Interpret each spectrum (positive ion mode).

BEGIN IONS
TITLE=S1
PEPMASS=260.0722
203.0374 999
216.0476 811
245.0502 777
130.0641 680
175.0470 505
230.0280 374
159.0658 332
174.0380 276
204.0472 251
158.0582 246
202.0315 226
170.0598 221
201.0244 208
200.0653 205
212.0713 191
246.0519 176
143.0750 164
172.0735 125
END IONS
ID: Peaks explained: 216.0476 C12H10NOS+, 130.0641 C9H8N+. Likely formula C14H13NO2S ([M+H]+, ion C14H14NO2S+). Retention time: 6.2 min.

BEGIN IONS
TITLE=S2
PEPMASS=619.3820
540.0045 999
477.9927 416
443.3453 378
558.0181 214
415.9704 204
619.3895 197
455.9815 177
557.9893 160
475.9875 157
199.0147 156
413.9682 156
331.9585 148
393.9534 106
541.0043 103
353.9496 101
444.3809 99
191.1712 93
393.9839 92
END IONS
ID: Composition C33H56NaO9+; not identified further. Another ion of the same compound would help confirm this. Some main peaks are unassigned, so the spectrum may be mixed. Retention time: 6.2 min.

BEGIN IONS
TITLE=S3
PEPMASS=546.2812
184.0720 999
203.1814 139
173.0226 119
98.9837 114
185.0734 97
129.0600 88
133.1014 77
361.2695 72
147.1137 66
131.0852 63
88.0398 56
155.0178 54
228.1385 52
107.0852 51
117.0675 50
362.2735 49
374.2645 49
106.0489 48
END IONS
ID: Tentative composition C26H45NO9P+. This scan alone may not settle the call. Retention time: 6.3 min.

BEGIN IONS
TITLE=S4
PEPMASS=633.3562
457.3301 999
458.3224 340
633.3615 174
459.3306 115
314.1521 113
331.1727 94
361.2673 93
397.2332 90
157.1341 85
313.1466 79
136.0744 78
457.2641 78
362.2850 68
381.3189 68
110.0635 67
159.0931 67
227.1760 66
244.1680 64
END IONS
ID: Tentative composition C33H54NaO10+. This scan alone may not settle the call. Retention time: 6.3 min.

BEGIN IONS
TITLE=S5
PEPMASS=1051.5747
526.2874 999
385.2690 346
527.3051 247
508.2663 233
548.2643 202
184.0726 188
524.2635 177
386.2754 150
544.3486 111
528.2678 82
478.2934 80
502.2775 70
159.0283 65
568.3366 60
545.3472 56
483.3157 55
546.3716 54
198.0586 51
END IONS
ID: Tentative composition C54H89N2O14P2+. Another ion of the same compound would help confirm this. Some main peaks are unassigned, so the spectrum may be mixed. Retention time: 6.4 min.

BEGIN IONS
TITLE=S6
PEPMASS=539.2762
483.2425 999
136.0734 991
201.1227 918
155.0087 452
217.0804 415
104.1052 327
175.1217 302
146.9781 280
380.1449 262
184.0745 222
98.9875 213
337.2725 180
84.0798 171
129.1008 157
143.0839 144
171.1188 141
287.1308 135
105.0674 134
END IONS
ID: Tentative composition C22H40N6NaO8+. The call may need more than this one scan. Retention time: 6.4 min.

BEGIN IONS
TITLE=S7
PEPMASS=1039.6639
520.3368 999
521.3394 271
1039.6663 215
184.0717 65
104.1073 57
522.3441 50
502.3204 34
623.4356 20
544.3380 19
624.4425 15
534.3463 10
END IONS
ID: Tentative composition C52H101N2O14P2+. This scan alone may not settle the call. Some main peaks are unassigned, so the spectrum may be mixed. Retention time: 6.4 min.

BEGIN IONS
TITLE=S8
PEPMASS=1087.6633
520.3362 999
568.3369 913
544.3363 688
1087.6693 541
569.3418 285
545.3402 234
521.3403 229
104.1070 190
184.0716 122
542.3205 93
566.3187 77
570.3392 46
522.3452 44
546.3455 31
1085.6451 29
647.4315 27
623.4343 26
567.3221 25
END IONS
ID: Composition C56H101N2O14P2+; not identified further. This scan alone may not settle the call. Some main peaks are unassigned, so the spectrum may be mixed. Retention time: 6.4 min.

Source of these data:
Sample origin: Mus musculus
Mass spectrometer: maXis
This injection: method: C18 reverse phase, ESI positive, maXis Impact HD; material: ileum; extract: methanol-water (7:3); treatment: gavage of Glycocholic acid; health: healthy; background: antibiotic treated (ampicillin, vancomycin, neomycin, metronidazole)
Title: Antibiotic Mice All Tissue
Accession: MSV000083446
